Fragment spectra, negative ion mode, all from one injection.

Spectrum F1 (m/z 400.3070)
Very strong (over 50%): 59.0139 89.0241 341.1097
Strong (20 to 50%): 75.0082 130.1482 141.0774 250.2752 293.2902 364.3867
Tentative composition C22H42NO5-. Much of the strong signal is not assigned to this ion. CE 27.5.

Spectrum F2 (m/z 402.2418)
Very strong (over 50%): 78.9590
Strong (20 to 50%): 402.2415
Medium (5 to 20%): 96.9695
A weak lead: FA 18:2 amide of ethanolamine phosphate, C20H38NO5P, [M-H]-. (p = 0.54). CE 27.5.
Assigned peaks: 78.9590: O3P-; 96.9695: H2O4P-; 402.2415: precursor

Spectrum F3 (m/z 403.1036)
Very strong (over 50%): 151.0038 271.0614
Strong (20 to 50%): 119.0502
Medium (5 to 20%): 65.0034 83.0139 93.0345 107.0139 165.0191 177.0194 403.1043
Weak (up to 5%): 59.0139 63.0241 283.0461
[M-H]- of C20H20O9; a weak lead is Naringenin-7-O-xylopyranoside, O=C1CC(c2ccc(O)cc2)Oc2cc(OC3OCC(O)C(O)C3O)cc(O)c21 or something close to it. Class: Flavonoids. (p = 0.52). CE 27.5.
Candidates for C20H20O9 [M-H]-, with the chance of each: Naringenin-7-O-xylopyranoside, O=C1CC(c2ccc(O)cc2)Oc2cc(OC3OCC(O)C(O)C3O)cc(O)c21 (0.28); O=C1CC(c2ccc(O)cc2)Oc2cc(OC3OC(CO)C(O)C3O)cc(O)c21 (in silico) (0.08); Chalconaringenin 2'-xyloside, O=C(C=Cc1ccc(O)cc1)c1c(O)cc(O)cc1OC1OCC(O)C(O)C1O (0.05); something else (0.59)
Assigned peaks: 59.0139: C2H3O2-; 63.0241: C5H3-; 65.0034: C4HO-; 83.0139: C4H3O2-; 93.0345: C6H5O-; 119.0502: C8H7O-; 165.0191: C8H5O4-; 177.0194: C9H5O4-; 271.0614: C15H11O5-; 283.0461: C12H11O8-; 403.1043: precursor

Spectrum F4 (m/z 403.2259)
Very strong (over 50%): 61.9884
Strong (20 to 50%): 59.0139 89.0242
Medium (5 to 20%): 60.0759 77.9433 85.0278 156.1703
Fragments with one fitting formula: 89.0242 C3H5O3-, 59.0139 C2H3O2-. No formula scored well. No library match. CE 27.5.

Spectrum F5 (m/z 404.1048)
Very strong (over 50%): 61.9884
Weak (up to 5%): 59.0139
Tentative composition C12H22NO14-. (p = 0.52). CE 27.5.
Assigned peaks: 59.0139: C2H3O2-

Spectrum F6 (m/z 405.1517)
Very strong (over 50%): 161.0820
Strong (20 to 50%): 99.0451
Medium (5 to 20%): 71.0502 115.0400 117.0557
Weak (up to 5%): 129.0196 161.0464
Fragments with one fitting formula: 161.0820 C7H13O4-, 117.0557 C5H9O3-, 115.0400 C5H7O3-, 99.0451 C5H7O2-, 71.0502 C4H7O-. No formula scored well. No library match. CE 27.5.

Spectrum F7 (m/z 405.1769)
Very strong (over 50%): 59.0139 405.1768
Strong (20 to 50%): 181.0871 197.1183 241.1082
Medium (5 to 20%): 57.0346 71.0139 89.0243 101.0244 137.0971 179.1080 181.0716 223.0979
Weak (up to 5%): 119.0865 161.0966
[M-H]- of C18H30O10; a weak lead is CC(=CC=CCC(C)C(O)CC(=O)O)C(=O)OCC(O)C(O)C(O)C(O)CO or something close to it. (p = 0.51). CE 27.5.
Candidates for C18H30O10 [M-H]-, with the chance of each: CC(=CC=CCC(C)C(O)CC(=O)O)C(=O)OCC(O)C(O)C(O)C(O)CO (0.33); something else (0.67)
Assigned peaks: 57.0346: C3H5O-; 59.0139: C2H3O2-; 71.0139: C3H3O2-; 89.0243: C3H5O3-; 101.0244: C4H5O3-; 119.0865: C9H11-; 137.0971: C9H13O-; 161.0966: C11H13O-; 179.1080: C11H15O2-; 181.0716: C6H13O6-; 181.0871: C10H13O3-; 197.1183: C11H17O3-; 223.0979: C12H15O4-; 241.1082: C12H17O5-; 405.1768: precursor

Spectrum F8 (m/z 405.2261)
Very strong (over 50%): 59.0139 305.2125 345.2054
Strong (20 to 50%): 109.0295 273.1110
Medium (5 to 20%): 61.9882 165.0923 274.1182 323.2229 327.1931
Neutral losses: C2H4O2 to 345.2054. Fragments with one fitting formula: 165.0923 C10H13O2-, 109.0295 C6H5O2-, 59.0139 C2H3O2-. No formula scored well. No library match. CE 27.5.

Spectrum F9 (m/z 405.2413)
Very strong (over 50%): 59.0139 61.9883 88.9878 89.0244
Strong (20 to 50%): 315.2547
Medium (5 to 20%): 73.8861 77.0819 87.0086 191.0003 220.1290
Fragments with one fitting formula: 89.0244 C3H5O3-, 87.0086 C3H3O3-, 59.0139 C2H3O2-. Ranked ion formulas (unconfirmed): C19H37N2O5S-, score 0.11. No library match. CE 27.5.

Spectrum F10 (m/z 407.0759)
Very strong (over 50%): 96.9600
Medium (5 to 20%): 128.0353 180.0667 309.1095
Tentative composition C14H19N2O10S-. (p = 0.58). CE 27.5.
Assigned peaks: 96.9600: HO4S-; 128.0353: C5H6NO3-; 180.0667: C9H10NO3-; 309.1095: C14H17N2O6- (H2O4S lost)

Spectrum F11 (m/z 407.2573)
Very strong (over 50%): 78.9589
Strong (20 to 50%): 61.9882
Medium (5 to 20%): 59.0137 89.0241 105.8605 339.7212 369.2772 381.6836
Fragments with one fitting formula: 89.0241 C3H5O3-, 59.0137 C2H3O2-. Ranked ion formulas (unconfirmed): C20H40O6P-, score 0.47. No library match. CE 27.5.

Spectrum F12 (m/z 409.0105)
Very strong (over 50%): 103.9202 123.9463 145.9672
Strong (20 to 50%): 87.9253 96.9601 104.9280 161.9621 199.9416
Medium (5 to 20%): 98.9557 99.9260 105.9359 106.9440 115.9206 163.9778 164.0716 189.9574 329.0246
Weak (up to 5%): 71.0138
Reads as inorganic or metal-containing ion. (p = 0.80). CE 27.5.

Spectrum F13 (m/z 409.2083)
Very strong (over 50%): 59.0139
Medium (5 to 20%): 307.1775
Tentative composition C18H33O10-. (p = 0.57). CE 27.5.
Assigned peaks: 59.0139: C2H3O2-

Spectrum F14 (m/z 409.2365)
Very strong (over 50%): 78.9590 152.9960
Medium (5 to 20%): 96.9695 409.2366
Probably LPA 16:0, C19H39O7P, as [M-H]-. (p = 0.84). CE 27.5.
Assigned peaks: 78.9590: O3P-; 96.9695: H2O4P-; 152.9960: C3H6O5P-; 409.2366: precursor

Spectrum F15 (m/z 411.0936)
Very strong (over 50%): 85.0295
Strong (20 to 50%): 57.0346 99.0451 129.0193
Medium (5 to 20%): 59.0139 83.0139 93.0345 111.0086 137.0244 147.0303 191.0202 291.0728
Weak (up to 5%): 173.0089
Tentative composition C18H19O11-. (p = 0.83). CE 27.5.
Assigned peaks: 57.0346: C3H5O-; 59.0139: C2H3O2-; 83.0139: C4H3O2-; 85.0295: C4H5O2-; 93.0345: C6H5O-; 99.0451: C5H7O2-; 111.0086: C5H3O3-; 129.0193: C5H5O4-; 137.0244: C7H5O3-; 147.0303: C5H7O5-; 173.0089: C6H5O6-; 191.0202: C6H7O7-; 291.0728: C11H15O9-

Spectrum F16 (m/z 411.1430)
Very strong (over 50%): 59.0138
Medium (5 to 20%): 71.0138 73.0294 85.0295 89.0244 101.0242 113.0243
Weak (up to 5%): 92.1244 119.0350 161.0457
Ranked ion formulas (unconfirmed): C16H28O10P-, score 0.77. Under C16H28O10P-: peaks explained: 161.0457 C6H9O5-, 119.0350 C4H7O4-, 113.0243 C5H5O3-, 101.0242 C4H5O3-, 89.0244 C3H5O3-, 85.0295 C4H5O2-, 73.0294 C3H5O2-, 71.0138 C3H3O2-, 59.0138 C2H3O2-. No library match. CE 27.5.

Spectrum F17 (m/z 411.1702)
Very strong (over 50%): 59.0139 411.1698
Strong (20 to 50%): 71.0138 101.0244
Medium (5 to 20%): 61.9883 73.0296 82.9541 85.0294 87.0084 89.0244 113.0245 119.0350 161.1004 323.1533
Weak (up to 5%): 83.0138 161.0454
Fragments with one fitting formula: 161.0454 C6H9O5-, 119.0350 C4H7O4-, 113.0245 C5H5O3-, 101.0244 C4H5O3-, 89.0244 C3H5O3-, 87.0084 C3H3O3-, 85.0294 C4H5O2-, 83.0138 C4H3O2-, 73.0296 C3H5O2-, 71.0138 C3H3O2-, 59.0139 C2H3O2-. Ranked ion formulas (unconfirmed): C18H27N4O5S-, score 0.18. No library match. CE 27.5.

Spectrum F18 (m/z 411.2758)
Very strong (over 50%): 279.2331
Neutral losses: C5H8O4 to 279.2331. Ranked ion formulas (unconfirmed): C23H39O6-, score 0.87; C24H35N4O2-, score 0.11. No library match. CE 27.5.

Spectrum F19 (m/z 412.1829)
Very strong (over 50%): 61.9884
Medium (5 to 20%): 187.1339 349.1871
Ranked ion formulas (unconfirmed): C16H30NO11-, score 0.89. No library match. CE 27.5.

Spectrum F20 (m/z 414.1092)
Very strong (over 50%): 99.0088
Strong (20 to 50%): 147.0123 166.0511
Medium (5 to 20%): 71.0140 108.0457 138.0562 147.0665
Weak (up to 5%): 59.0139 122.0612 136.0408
Fragments with one fitting formula: 138.0562 C7H8NO2-, 108.0457 C6H6NO-, 99.0088 C4H3O3-, 71.0140 C3H3O2-. No formula scored well. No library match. CE 27.5.

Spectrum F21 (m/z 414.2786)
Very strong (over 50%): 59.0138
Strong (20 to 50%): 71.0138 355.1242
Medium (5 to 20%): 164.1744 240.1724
Fragments with one fitting formula: 71.0138 C3H3O2-, 59.0138 C2H3O2-. No formula scored well. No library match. CE 27.5.

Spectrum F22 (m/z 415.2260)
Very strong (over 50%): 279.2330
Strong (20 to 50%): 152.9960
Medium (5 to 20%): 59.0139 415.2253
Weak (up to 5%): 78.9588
[M-H]- of C21H37O6P; a weak lead is CPA(18:2(9Z,12Z)/0:0), CCCCCC=CCC=CCCCCCCCC(=O)OCC1COP(=O)(O)O1 or something close to it. (p = 0.69). CE 27.5.
Candidates for C21H37O6P [M-H]-, with the chance of each: CPA(18:2(9Z,12Z)/0:0), CCCCCC=CCC=CCCCCCCCC(=O)OCC1COP(=O)(O)O1 (0.69); something else (0.31)
Assigned peaks: 59.0139: C2H3O2-; 78.9588: O3P-; 152.9960: C3H6O5P-; 279.2330: C18H31O2-; 415.2253: precursor

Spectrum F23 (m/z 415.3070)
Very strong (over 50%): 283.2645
Likely formula C23H44O6 ([M-H]-, ion C23H43O6-). (p = 0.78). CE 27.5.
Assigned peaks: 283.2645: C18H35O2-

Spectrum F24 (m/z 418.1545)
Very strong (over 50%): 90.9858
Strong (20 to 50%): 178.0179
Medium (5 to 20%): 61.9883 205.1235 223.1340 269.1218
Ranked ion formulas (unconfirmed): C18H28NO8S-, score 0.88. The first would be C18H29NO8S as [M-H]-. Under C18H28NO8S-: fragments: 269.1218 C14H21O3S-, 223.1340 C13H19O3-, 205.1235 C13H17O2-, 178.0179 C5H8NO4S-, 90.9858 C2H3O2S-. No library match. CE 27.5.

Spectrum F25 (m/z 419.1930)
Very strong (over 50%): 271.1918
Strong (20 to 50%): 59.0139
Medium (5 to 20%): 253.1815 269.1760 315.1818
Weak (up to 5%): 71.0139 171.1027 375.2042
Ranked ion formulas (unconfirmed): C19H31O10-, score 0.71; C20H27N4O6-, score 0.29. Under C19H31O10-: peaks explained: 315.1818 C16H27O6-, 271.1918 C15H27O4-, 269.1760 C15H25O4-, 253.1815 C15H25O3-, 171.1027 C9H15O3-, 71.0139 C3H3O2-, 59.0139 C2H3O2-. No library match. CE 27.5.

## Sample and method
Study organism: Glycine max
Acquired on: Q Exactive
Title: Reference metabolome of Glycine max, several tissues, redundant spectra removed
